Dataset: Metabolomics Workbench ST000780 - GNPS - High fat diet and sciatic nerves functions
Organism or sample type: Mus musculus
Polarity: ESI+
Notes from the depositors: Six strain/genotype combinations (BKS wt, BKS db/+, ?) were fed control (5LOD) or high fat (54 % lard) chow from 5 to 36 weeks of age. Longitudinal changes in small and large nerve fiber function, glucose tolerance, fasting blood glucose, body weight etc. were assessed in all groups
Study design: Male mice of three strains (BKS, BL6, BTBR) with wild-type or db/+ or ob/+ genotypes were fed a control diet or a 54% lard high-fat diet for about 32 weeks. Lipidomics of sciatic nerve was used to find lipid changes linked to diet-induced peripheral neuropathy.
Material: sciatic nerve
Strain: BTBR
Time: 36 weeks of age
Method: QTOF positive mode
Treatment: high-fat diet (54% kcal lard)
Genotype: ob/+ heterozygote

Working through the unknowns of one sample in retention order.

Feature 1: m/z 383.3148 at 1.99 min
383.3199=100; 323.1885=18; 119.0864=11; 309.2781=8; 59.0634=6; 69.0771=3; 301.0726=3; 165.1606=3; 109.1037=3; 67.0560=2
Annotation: Small ions: 119.0864 C9H11+. No confident formula. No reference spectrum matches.

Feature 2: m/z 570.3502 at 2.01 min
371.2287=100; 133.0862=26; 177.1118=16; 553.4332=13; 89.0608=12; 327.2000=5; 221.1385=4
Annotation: Tentative composition C28H54NNaO7P+. Another ion of the same compound would help confirm this.

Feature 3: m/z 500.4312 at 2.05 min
500.4284=100 = C29H58NO5+ precursor; 100.1133=56 = C6H14N+; 374.9732=21; 282.2888=20; 465.2523=6; 133.0839=3; 364.9475=3
Annotation: Tentative composition C29H58NO5+. This scan alone may not settle the call. Confidence 0.77.
